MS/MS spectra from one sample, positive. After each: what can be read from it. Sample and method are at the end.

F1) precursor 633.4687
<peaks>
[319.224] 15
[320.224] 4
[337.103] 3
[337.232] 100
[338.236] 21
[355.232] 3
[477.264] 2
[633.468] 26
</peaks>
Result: Best ion formula, uncertain: C36H66NaO7+. Confidence 0.71. RT 8.1 min.
Possible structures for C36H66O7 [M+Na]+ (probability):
CCCCCC=CCC(O)C(O)CCCCCCCC(=O)OC(CCCCCCCC(=O)O)C(O)CC=CCCCCC (in silico), p=0.06
CCCCCC=CCC(O)C(O)CCCCCCCC(=O)OC(CC=CCCCCC)C(O)CCCCCCCC(=O)O (in silico), p=0.03
CCCCCCC(O)CC=CCCCCCCC(O)C(=O)OC(CCCCCCC=CCC(O)CCCCCC)C(=O)O (in silico), p=0.03
none of these, p=0.88
Peaks:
319.224 = C20H31O3+

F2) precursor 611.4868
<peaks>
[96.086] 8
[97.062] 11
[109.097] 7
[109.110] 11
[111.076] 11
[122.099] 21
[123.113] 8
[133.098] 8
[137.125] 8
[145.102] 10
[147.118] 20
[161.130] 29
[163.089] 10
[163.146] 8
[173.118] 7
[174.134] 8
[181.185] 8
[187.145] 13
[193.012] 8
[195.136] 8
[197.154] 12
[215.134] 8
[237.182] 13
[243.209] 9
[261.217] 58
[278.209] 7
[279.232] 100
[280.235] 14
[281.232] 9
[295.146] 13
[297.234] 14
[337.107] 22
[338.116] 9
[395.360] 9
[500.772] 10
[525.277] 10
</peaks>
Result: Best ion formula, uncertain: C36H67O7+. RT 8.1 min.

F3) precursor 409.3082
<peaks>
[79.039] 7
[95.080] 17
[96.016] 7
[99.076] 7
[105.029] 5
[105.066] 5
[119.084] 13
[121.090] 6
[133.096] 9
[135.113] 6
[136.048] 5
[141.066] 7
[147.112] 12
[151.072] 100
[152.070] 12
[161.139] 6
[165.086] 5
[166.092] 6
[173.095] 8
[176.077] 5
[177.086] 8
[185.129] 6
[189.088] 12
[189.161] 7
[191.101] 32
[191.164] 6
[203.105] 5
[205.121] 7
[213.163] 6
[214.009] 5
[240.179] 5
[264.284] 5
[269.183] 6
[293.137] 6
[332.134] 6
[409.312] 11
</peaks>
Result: Best ion formula, uncertain: C28H41O2+. A better scan would help confirm this. Much of the strong signal is not assigned to this ion. RT 8.3 min.

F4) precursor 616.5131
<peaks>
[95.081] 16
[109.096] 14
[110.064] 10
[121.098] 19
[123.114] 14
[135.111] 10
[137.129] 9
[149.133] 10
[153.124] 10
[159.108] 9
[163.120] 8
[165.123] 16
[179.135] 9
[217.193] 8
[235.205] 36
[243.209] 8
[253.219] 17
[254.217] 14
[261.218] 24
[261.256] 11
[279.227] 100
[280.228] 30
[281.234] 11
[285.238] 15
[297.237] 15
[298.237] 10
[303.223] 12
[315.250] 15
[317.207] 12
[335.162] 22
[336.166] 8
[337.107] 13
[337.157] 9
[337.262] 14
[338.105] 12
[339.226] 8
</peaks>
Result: Best ion formula, uncertain: C35H70NO7+. RT 8.5 min.

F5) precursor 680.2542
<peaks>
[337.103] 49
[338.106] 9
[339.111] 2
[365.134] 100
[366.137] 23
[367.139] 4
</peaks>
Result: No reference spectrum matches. Candidate ion formulas, none certain: C32H42NO15+, score 0.28. RT 8.6 min.

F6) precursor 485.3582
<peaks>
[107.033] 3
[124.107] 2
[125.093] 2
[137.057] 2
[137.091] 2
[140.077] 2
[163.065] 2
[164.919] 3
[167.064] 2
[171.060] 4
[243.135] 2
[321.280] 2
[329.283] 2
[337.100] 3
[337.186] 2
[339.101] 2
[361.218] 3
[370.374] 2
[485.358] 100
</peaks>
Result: Best ion formula, uncertain: C29H50NaO4+. This ion alone may not settle the call. RT 8.6 min.

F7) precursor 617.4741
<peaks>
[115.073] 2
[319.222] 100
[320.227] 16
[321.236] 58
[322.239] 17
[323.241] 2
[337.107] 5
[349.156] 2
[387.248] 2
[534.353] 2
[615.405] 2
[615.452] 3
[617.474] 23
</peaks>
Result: C36H66NaO6+; most likely C36H66O6 as [M+Na]+. No structure assigned. Confidence 0.75. RT 9.1 min.
Peaks:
617.474 = C36H66NaO6+ precursor
321.236 = C18H34NaO3+

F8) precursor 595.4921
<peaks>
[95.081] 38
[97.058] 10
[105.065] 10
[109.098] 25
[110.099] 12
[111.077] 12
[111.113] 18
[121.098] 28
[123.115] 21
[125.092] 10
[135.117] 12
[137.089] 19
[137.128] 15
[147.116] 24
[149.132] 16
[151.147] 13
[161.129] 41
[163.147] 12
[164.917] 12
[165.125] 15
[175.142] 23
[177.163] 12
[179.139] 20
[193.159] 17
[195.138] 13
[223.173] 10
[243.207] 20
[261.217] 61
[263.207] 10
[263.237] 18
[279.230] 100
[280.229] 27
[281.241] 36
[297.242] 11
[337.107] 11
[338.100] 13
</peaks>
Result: Best ion formula, uncertain: C36H67O6+. This ion alone may not settle the call. Much of the strong signal is not assigned to this ion. RT 9.1 min.

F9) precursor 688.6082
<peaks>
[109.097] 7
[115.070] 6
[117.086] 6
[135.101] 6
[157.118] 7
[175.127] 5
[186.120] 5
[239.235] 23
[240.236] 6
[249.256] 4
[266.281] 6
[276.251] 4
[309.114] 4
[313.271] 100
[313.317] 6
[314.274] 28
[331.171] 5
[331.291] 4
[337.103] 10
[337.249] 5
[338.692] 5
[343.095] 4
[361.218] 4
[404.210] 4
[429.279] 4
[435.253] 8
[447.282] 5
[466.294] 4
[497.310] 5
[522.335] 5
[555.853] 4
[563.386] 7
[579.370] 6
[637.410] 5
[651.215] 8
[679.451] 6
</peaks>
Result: Best ion formula, uncertain: C40H82NO7+. Confidence 0.58. RT 9.5 min.
Peaks:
361.218 = C18H33O7+
337.249 = C24H33O+
313.271 = C19H37O3+
266.281 = C18H36N+
249.256 = C18H33+
239.235 = C16H31O+

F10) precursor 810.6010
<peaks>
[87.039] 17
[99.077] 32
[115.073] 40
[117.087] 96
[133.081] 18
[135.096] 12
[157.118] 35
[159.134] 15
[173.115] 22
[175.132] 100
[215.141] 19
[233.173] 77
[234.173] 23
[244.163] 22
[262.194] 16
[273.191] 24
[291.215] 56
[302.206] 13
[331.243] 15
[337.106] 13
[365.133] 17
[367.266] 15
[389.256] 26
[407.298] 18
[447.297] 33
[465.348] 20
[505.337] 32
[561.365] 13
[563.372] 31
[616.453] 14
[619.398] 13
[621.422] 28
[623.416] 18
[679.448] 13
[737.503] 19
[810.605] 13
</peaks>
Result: Best ion formula, uncertain: C46H85NO8P+. A better scan would help confirm this. Confidence 0.73. RT 9.8 min.
Peaks:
737.503 = C42H74O8P+ (C4H11N lost)
679.448 = C38H66NO7P+•
621.422 = C36H62O6P+
505.337 = C30H50O4P+
447.297 = C27H44O3P+
331.243 = C18H35O5+
291.215 = C15H31O5+
233.173 = C12H25O4+
215.141 = C15H19O+
175.132 = C9H19O3+
173.115 = C9H17O3+
115.073 = C6H11O2+

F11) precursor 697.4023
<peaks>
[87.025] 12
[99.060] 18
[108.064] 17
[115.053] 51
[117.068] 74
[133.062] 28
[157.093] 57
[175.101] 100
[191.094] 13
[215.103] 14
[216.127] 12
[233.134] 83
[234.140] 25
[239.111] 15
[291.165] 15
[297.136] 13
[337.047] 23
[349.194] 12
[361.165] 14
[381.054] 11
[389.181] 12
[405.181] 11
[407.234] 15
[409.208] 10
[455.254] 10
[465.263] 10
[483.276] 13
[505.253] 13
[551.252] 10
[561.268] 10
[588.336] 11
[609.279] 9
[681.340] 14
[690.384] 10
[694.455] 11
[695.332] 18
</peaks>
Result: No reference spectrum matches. No confident formula. By mass alone: 117.068 C9H9+, 115.053 C9H7+, 108.064 C3H10NO3+. RT 10.5 min.

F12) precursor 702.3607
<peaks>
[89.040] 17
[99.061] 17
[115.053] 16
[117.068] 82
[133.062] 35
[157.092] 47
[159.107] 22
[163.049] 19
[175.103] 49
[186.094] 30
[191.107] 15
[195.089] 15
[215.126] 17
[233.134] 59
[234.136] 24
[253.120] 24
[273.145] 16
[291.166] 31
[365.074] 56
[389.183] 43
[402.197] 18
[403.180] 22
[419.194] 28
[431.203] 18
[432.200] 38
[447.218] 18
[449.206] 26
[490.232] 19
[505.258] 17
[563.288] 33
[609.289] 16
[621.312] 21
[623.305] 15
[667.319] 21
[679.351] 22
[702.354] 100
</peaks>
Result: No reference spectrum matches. No confident formula. Precursor loses H2O + NH3 to 667.319. By mass alone: 115.053 C9H7+. RT 10.5 min.

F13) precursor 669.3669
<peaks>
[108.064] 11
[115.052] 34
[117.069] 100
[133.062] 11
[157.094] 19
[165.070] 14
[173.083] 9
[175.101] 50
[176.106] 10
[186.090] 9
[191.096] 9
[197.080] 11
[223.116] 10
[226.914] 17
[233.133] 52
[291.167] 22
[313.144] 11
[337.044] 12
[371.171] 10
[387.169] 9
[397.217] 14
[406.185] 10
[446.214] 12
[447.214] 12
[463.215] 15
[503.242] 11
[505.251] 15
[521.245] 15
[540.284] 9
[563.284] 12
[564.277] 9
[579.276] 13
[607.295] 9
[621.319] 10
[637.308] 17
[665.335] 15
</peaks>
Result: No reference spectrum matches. No confident formula. By mass alone: 117.069 C9H9+, 115.052 C9H7+, 108.064 C3H10NO3+. RT 10.6 min.

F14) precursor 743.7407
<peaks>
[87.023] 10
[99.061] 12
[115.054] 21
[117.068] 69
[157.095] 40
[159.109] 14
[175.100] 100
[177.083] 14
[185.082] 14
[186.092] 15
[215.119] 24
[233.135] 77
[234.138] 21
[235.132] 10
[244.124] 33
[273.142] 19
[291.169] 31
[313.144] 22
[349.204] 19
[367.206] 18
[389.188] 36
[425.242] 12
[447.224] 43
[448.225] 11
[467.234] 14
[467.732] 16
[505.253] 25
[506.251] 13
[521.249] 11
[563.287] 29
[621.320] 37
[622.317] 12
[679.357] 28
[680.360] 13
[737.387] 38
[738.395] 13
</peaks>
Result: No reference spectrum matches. No confident formula. By mass alone: 117.068 C9H9+, 115.054 C9H7+. RT 10.7 min.

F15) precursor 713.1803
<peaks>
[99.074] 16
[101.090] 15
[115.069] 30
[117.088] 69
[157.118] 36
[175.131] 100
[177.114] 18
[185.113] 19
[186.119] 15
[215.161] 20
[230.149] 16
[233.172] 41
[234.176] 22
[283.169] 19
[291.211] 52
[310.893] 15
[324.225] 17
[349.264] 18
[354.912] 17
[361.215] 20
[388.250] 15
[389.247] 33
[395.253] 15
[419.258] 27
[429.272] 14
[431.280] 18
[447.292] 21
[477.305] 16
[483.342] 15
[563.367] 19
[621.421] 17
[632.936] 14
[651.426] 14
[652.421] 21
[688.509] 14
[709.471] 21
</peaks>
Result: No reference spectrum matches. No confident formula. RT 11.9 min.

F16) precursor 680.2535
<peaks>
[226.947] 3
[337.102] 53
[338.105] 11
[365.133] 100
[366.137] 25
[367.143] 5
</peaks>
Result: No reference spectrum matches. Candidate ion formulas, none certain: C32H42NO15+, score 0.32. RT 13.3 min.

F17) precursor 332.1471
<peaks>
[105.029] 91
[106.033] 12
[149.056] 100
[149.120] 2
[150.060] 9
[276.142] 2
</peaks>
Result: Best ion formula, uncertain: C18H22NO5+. This ion alone may not settle the call. Much of the strong signal is not assigned to this ion. RT 13.3 min.

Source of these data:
Organism: Mus musculus
Acquired on: maXis
Run details: material: feces; strain: C57BL/6NHsd
Project: Letrozole Treated Mice Fecal Metabolome
